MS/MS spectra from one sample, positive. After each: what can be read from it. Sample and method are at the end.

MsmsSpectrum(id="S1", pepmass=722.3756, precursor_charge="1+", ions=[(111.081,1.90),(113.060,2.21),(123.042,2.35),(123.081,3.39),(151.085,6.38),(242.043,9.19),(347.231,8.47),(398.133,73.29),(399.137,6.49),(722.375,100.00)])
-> Tentatively CCCCCCCC(OC(=O)C(CCCCNC=O)NC(=O)c1nc(-c2ccccc2O)oc1C)C(C)(C)C(=O)NC1CCCCN(O)C1=O or a related isomer (C36H53N5O9, [M+Na]+). Observed at 447 s.
Ranked candidates for C36H53N5O9 [M+Na]+: CCCCCCCC(OC(=O)C(CCCCNC=O)NC(=O)c1nc(-c2ccccc2O)oc1C)C(C)(C)C(=O)NC1CCCCN(O)C1=O 0.41 | CCCCCCCCC(OC(=O)C(CCCCNC=O)NC(=O)c1nc(-c2ccccc2O)oc1C)C(C)C(=O)NC1CCCCN(O)C1=O (in silico) 0.03 | other 0.56
Peak formulas, by exact mass: 722.375 = C36H53N5NaO9+ precursor | 398.133 = C18H21N3NaO6+ | 347.231 = C18H32N2NaO3+ | 242.043 = C11H9NNaO4+ | 151.085 = C6H12N2NaO+ | 123.081 = C8H11O+

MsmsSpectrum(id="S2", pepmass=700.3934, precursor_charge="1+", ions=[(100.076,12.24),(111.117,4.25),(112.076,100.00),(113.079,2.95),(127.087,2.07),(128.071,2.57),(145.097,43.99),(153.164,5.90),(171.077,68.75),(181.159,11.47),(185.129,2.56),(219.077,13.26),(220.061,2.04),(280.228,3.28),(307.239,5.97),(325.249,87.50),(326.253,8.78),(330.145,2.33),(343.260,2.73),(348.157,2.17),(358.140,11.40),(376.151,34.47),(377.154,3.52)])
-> Tentatively CCCCCCCC(OC(=O)C(CCCCNC=O)NC(=O)c1nc(-c2ccccc2O)oc1C)C(C)(C)C(=O)NC1CCCCN(O)C1=O or a related isomer (C36H53N5O9, [M+H]+). Observed at 447 s.
Ranked candidates for C36H53N5O9 [M+H]+: CCCCCCCC(OC(=O)C(CCCCNC=O)NC(=O)c1nc(-c2ccccc2O)oc1C)C(C)(C)C(=O)NC1CCCCN(O)C1=O 0.29 | other 0.71
Peak formulas, by exact mass: 376.151 = C18H22N3O6+ | 358.140 = C18H20N3O5+ | 325.249 = C18H33N2O3+ | 307.239 = C18H31N2O2+ | 219.077 = C11H11N2O3+ | 181.159 = C12H21O+ | 171.077 = C7H11N2O3+ | 153.164 = C11H21+ | 145.097 = C6H13N2O2+ | 112.076 = C6H10NO+ | 111.117 = C8H15+ | 100.076 = C5H10NO+

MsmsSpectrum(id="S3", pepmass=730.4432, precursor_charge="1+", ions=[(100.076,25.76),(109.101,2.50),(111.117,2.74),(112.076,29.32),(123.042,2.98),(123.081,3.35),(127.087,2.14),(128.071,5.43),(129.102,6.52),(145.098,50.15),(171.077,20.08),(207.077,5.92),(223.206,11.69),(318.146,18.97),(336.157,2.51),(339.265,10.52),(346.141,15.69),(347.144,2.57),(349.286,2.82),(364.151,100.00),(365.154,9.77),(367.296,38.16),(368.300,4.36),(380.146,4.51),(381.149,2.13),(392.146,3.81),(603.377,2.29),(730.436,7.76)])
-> Fragments with one fitting formula: 171.077 C7H11N2O3+, 145.098 C6H13N2O2+, 129.102 C6H13N2O+, 128.071 C6H10NO2+, 112.076 C6H10NO+, 100.076 C5H10NO+. Ranked ion formulas (unconfirmed): C43H60N3O7+ (score 0.11, explains 95%). Observed at 457 s.

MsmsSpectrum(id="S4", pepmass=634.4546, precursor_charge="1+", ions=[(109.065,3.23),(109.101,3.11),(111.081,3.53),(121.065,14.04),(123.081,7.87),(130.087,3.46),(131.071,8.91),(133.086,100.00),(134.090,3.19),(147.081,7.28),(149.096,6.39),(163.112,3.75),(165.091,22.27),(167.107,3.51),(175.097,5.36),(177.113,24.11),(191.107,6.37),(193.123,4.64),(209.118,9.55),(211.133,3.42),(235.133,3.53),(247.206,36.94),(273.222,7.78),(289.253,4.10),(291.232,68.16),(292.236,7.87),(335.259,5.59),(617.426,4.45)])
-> [M+NH4]+ of C33H60O10; best candidate, uncertain: Nonoxynol-9, CCCCCCCCCc1ccc(OCCOCCOCCOCCOCCOCCOCCOCCOCCO)cc1. Class: Phenol ethers. Observed at 459 s.
Ranked candidates for C33H60O10 [M+NH4]+: Nonoxynol-9, CCCCCCCCCc1ccc(OCCOCCOCCOCCOCCOCCOCCOCCOCCO)cc1 0.52 | CCC(C)CCC(CC)c1ccc(OCCOCCOCCOCCOCCOCCOCCOCCOCCO)cc1 0.07 | CCC(C)CC(C)(CC)c1ccc(OCCOCCOCCOCCOCCOCCOCCOCCOCCO)cc1 0.06 | CCCCCCC(C)(C)c1ccc(OCCOCCOCCOCCOCCOCCOCCOCCOCCO)cc1 0.05 | other 0.30
Peak formulas, by exact mass: 617.426 = C33H61O10+ (loss of NH3) | 335.259 = C21H35O3+ | 291.232 = C19H31O2+ | 289.253 = C20H33O+ | 273.222 = C19H29O+ | 247.206 = C17H27O+ | 209.118 = C12H17O3+ | 193.123 = C12H17O2+ | 191.107 = C12H15O2+ | 177.113 = C8H17O4+ | 175.097 = C8H15O4+ | 165.091 = C10H13O2+ | 149.096 = C10H13O+ | 147.081 = C10H11O+ | 133.086 = C6H13O3+ | 131.071 = C6H11O3+ | 123.081 = C8H11O+ | 121.065 = C8H9O+

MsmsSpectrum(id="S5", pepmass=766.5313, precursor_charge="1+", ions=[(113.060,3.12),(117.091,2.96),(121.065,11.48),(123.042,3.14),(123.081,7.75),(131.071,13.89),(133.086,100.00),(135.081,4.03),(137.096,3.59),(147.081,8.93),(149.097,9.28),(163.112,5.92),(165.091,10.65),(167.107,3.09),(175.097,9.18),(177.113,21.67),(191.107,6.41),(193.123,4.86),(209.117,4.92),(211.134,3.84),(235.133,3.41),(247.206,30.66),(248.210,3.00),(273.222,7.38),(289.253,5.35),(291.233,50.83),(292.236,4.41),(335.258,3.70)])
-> Tentatively CCCCCCCCCc1ccc(OCCOCCOCCOCCOCCOCCOCCOCCOCCOCCOCCOCCO)cc1 or a related isomer (C39H72O13, [M+NH4]+). Class: Phenol ethers. Observed at 459 s.
Ranked candidates for C39H72O13 [M+NH4]+: CCCCCCCCCc1ccc(OCCOCCOCCOCCOCCOCCOCCOCCOCCOCCOCCOCCO)cc1 0.36 | CCC(C)CCC(CC)c1ccc(OCCOCCOCCOCCOCCOCCOCCOCCOCCOCCOCCOCCO)cc1 0.04 | CCCCCCC(C)(C)c1ccc(OCCOCCOCCOCCOCCOCCOCCOCCOCCOCCOCCOCCO)cc1 0.03 | other 0.57
Peak formulas, by exact mass: 291.233 = C19H31O2+ | 289.253 = C20H33O+ | 273.222 = C19H29O+ | 247.206 = C17H27O+ | 209.117 = C12H17O3+ | 193.123 = C12H17O2+ | 191.107 = C12H15O2+ | 177.113 = C8H17O4+ | 175.097 = C8H15O4+ | 165.091 = C10H13O2+ | 163.112 = C11H15O+ | 149.097 = C10H13O+ | 147.081 = C10H11O+ | 135.081 = C9H11O+ | 133.086 = C6H13O3+ | 131.071 = C6H11O3+ | 123.081 = C8H11O+ | 121.065 = C8H9O+

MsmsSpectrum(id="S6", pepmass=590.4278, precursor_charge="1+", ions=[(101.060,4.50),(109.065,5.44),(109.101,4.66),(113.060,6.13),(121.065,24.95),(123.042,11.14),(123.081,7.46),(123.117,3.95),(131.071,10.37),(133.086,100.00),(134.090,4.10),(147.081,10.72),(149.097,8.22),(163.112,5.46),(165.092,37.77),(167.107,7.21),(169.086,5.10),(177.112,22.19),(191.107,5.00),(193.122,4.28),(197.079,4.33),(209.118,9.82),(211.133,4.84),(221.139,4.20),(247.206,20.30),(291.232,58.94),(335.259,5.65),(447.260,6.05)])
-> Tentatively CCCCCCCCCc1ccc(OCCOCCOCCOCCOCCOCCOCCOCCO)cc1 or a related isomer (C31H56O9, [M+NH4]+). Observed at 466 s.
Ranked candidates for C31H56O9 [M+NH4]+: CCCCCCCCCc1ccc(OCCOCCOCCOCCOCCOCCOCCOCCO)cc1 0.32 | CCCCCCC(C)(C)c1ccc(OCCOCCOCCOCCOCCOCCOCCOCCO)cc1 0.06 | CCC(C)CCC(CC)c1ccc(OCCOCCOCCOCCOCCOCCOCCOCCO)cc1 0.04 | CCCCC(CCCC)c1ccc(OCCOCCOCCOCCOCCOCCOCCOCCO)cc1 0.04 | CCCCCC(C)(CC)c1ccc(OCCOCCOCCOCCOCCOCCOCCOCCO)cc1 0.03 | other 0.51
Peak formulas, by exact mass: 447.260 = C22H39O9+ (loss of C9H21N) | 291.232 = C19H31O2+ | 247.206 = C17H27O+ | 211.133 = C12H19O3+ | 209.118 = C12H17O3+ | 193.122 = C12H17O2+ | 191.107 = C12H15O2+ | 169.086 = C9H13O3+ | 167.107 = C10H15O2+ | 165.092 = C10H13O2+ | 163.112 = C11H15O+ | 149.097 = C10H13O+ | 147.081 = C10H11O+ | 131.071 = C6H11O3+ | 123.081 = C8H11O+ | 121.065 = C8H9O+ | 113.060 = C6H9O2+ | 109.101 = C8H13+ | 109.065 = C7H9O+ | 101.060 = C5H9O2+

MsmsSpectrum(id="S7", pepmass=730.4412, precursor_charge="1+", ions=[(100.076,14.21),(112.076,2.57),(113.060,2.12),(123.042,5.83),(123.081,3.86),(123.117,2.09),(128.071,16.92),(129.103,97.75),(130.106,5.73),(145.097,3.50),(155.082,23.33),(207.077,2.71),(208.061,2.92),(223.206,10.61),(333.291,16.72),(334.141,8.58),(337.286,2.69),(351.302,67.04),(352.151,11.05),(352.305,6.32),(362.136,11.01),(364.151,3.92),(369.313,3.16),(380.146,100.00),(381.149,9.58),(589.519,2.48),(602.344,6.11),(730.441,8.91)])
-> C38H60N5O9+; most likely C38H59N5O9 as [M+H]+. No structure assigned. Observed at 467 s.
Peak formulas, by exact mass: 730.441 = C38H60N5O9+ precursor | 602.344 = C32H48N3O8+ (loss of C6H12N2O) | 380.146 = C17H22N3O7+ | 362.136 = C17H20N3O6+ | 352.151 = C16H22N3O6+ | 351.302 = C21H39N2O2+ | 334.141 = C16H20N3O5+ | 333.291 = C21H37N2O+ | 223.206 = C15H27O+ | 155.082 = C7H11N2O2+ | 129.103 = C6H13N2O+ | 128.071 = C6H10NO2+ | 100.076 = C5H10NO+

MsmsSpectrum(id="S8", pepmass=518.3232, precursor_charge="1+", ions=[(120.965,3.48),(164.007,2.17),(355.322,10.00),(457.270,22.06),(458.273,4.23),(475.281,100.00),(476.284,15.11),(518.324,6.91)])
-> Tentatively the lipid LPE 19:0 (C24H50NO7P, [M+Na]+). Observed at 468 s.
Peak formulas, by exact mass: 518.324 = C24H50NNaO7P+ precursor | 475.281 = C22H45NaO7P+ (loss of C2H5N) | 457.270 = C22H43NaO6P+ (loss of C2H7NO) | 355.322 = C22H43O3+ (loss of C2H7NNaO4P)

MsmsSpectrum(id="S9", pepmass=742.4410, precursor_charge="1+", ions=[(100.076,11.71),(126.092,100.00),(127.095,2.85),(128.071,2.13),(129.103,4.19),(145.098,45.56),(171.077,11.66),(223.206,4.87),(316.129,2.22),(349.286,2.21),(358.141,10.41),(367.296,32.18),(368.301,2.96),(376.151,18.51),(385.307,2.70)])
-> Best ion formula, uncertain: C39H60N5O9+. Class: Carboxylic acids and derivatives. Observed at 470 s.
Peak formulas, by exact mass: 376.151 = C18H22N3O6+ | 367.296 = C21H39N2O3+ | 358.141 = C18H20N3O5+ | 223.206 = C15H27O+ | 171.077 = C7H11N2O3+ | 145.098 = C6H13N2O2+ | 129.103 = C6H13N2O+ | 126.092 = C7H12NO+ | 100.076 = C5H10NO+

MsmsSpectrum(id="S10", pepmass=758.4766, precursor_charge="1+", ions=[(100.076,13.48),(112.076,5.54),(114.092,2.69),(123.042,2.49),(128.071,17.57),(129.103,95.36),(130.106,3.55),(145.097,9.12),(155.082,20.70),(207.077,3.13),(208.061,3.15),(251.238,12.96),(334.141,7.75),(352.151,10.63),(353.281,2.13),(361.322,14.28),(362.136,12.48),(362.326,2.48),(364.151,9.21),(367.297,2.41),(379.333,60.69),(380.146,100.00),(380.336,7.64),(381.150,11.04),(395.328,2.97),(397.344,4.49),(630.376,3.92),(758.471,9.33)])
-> Fragments with one fitting formula: 155.082 C7H11N2O2+, 145.097 C6H13N2O2+, 129.103 C6H13N2O+, 128.071 C6H10NO2+, 112.076 C6H10NO+, 100.076 C5H10NO+. Observed at 482 s.

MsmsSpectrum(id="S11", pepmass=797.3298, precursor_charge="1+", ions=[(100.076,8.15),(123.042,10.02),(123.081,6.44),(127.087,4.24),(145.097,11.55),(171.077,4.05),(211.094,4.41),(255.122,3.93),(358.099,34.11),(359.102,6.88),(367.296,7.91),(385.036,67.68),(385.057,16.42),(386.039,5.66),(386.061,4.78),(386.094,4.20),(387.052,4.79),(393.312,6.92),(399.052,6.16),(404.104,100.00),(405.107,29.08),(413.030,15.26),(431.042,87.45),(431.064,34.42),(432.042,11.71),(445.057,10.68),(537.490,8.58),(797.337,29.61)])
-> Fragments with one fitting formula: 145.097 C6H13N2O2+, 123.081 C8H11O+, 100.076 C5H10NO+. Observed at 483 s.

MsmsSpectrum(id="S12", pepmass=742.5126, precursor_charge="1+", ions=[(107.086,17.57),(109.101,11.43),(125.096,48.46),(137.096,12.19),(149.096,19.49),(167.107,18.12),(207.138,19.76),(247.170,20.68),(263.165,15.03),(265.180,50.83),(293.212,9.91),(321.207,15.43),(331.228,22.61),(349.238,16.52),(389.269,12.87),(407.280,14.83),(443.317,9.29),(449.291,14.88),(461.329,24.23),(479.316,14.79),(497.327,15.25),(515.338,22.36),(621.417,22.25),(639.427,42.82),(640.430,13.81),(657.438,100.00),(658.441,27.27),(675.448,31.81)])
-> [M+NH4]+ of C40H68O11; best candidate, uncertain: Nigericin, COC1CC(CC2CCC(C)C(C(C)C(=O)O)O2)OC2(OC(C)(C3CCC(C)(C4OC(C5OC(O)(CO)C(C)CC5C)CC4C)O3)CC2C)C1C. Observed at 486 s.
Ranked candidates for C40H68O11 [M+NH4]+: Nigericin, COC1CC(CC2CCC(C)C(C(C)C(=O)O)O2)OC2(OC(C)(C3CCC(C)(C4OC(C5OC(O)(CO)C(C)CC5C)CC4C)O3)CC2C)C1C 0.53 | Abierixin, COC1CC(CC(O)CCC(C)C=C(C)C(=O)O)OC2(OC(C)(C3CCC(C)(C4OC(C5OC(O)(CO)C(C)CC5C)CC4C)O3)CC2C)C1C 0.14 | other 0.33
Peak formulas, by exact mass: 675.448 = C39H63O9+ (loss of CH9NO2) | 657.438 = C39H61O8+ (loss of CH11NO3) | 639.427 = C39H59O7+ (loss of CH13NO4) | 449.291 = C26H41O6+ | 407.280 = C24H39O5+ | 389.269 = C24H37O4+ | 349.238 = C21H33O4+ | 331.228 = C21H31O3+ | 321.207 = C19H29O4+ | 293.212 = C18H29O3+ | 265.180 = C16H25O3+ | 263.165 = C16H23O3+ | 247.170 = C16H23O2+ | 207.138 = C13H19O2+ | 167.107 = C10H15O2+ | 149.096 = C10H13O+ | 137.096 = C9H13O+ | 125.096 = C8H13O+ | 109.101 = C8H13+ | 107.086 = C8H11+

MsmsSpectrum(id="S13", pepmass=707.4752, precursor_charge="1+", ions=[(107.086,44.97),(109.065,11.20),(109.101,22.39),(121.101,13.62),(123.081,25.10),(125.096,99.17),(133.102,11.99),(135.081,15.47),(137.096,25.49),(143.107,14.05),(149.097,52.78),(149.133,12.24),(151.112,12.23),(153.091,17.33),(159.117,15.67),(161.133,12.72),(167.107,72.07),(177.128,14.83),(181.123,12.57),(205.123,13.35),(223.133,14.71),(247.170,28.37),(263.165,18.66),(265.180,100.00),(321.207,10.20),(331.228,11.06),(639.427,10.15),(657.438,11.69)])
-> Ion formula C40H67O10+; adduct and structure open. Observed at 486 s.
Ranked candidates: Nigericin, COC1CC(CC2CCC(C)C(C(C)C(=O)O)O2)OC2(OC(C)(C3CCC(C)(C4OC(C5OC(O)(CO)C(C)CC5C)CC4C)O3)CC2C)C1C as [M+H-H2O]+ 0.20 | COC1CC(CC2CCC(C)C(C(C)C(=O)O)O2)OC2(OC(C)(C3CCC(C)(C4OC(C5OC(C=O)C(C)CC5C)CC4C)O3)CC2C)C1C as [M+H]+ 0.08 | Abierixin, COC1CC(CC(O)CCC(C)C=C(C)C(=O)O)OC2(OC(C)(C3CCC(C)(C4OC(C5OC(O)(CO)C(C)CC5C)CC4C)O3)CC2C)C1C as [M+H-H2O]+ 0.06 | other 0.66
Peak formulas, by exact mass: 657.438 = C39H61O8+ (loss of CH6O2) | 639.427 = C39H59O7+ (loss of CH8O3) | 331.228 = C21H31O3+ | 321.207 = C19H29O4+ | 265.180 = C16H25O3+ | 263.165 = C16H23O3+ | 247.170 = C16H23O2+ | 223.133 = C13H19O3+ | 205.123 = C13H17O2+ | 181.123 = C11H17O2+ | 177.128 = C12H17O+ | 167.107 = C10H15O2+ | 161.133 = C12H17+ | 159.117 = C12H15+ | 153.091 = C9H13O2+ | 151.112 = C10H15O+ | 149.133 = C11H17+ | 149.097 = C10H13O+ | 143.107 = C8H15O2+ | 137.096 = C9H13O+ | 135.081 = C9H11O+ | 133.102 = C10H13+ | 125.096 = C8H13O+ | 123.081 = C8H11O+ | 121.101 = C9H13+ | 109.101 = C8H13+ | 109.065 = C7H9O+ | 107.086 = C8H11+

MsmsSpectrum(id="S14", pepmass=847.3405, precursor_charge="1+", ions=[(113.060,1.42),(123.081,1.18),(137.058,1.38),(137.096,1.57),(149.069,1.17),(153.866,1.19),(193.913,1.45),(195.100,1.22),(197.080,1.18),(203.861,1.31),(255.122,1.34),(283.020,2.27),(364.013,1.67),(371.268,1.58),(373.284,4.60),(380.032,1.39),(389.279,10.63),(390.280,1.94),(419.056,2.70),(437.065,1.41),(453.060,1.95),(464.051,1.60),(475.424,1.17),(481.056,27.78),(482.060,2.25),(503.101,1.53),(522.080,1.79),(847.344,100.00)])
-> Fragments with one fitting formula: 137.096 C9H13O+, 113.060 C6H9O2+. Observed at 490 s.

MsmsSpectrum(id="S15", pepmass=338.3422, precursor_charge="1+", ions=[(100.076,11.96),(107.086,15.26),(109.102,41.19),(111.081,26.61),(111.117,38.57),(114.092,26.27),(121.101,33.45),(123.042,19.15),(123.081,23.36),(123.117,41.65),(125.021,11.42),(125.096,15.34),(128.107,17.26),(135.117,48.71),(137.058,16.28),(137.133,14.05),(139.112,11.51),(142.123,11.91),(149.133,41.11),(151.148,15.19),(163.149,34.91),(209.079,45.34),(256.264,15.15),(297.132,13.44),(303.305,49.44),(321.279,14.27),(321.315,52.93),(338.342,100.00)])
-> Tentatively the lipid FA 22:1 amide (C22H43NO, [M+H]+). Observed at 491 s.
Peak formulas, by exact mass: 338.342 = C22H44NO+ precursor | 321.315 = C22H41O+ (loss of NH3) | 303.305 = C22H39+ (loss of H2O + NH3) | 256.264 = C16H34NO+ (loss of C6H10) | 163.149 = C12H19+ (loss of C10H25NO) | 151.148 = C11H19+ (loss of C11H25NO) | 149.133 = C11H17+ (loss of C11H27NO) | 142.123 = C8H16NO+ (loss of C14H28) | 139.112 = C9H15O+ (loss of C13H29N) | 137.133 = C10H17+ | 135.117 = C10H15+ | 128.107 = C7H14NO+ | 125.096 = C8H13O+ | 123.117 = C9H15+ | 123.081 = C8H11O+ | 121.101 = C9H13+ | 114.092 = C6H12NO+ | 111.117 = C8H15+ | 111.081 = C7H11O+ | 109.102 = C8H13+ | 107.086 = C8H11+ | 100.076 = C5H10NO+

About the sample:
Mass spectrometer: Q Exactive
Preparation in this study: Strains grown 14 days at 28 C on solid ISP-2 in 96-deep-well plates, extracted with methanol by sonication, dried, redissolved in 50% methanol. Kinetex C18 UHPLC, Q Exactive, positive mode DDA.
Study design: Culture extracts of about 100 Streptomyces strains grown on ISP-2 agar medium were profiled by untargeted LC-MS/MS to expand public MS/MS data on actinomycete natural products. The design is a survey of many strains, with no treatment comparison.
Sample: method: C18 reversed phase, positive mode DDA, Q Exactive; run type: pooled QC
Title: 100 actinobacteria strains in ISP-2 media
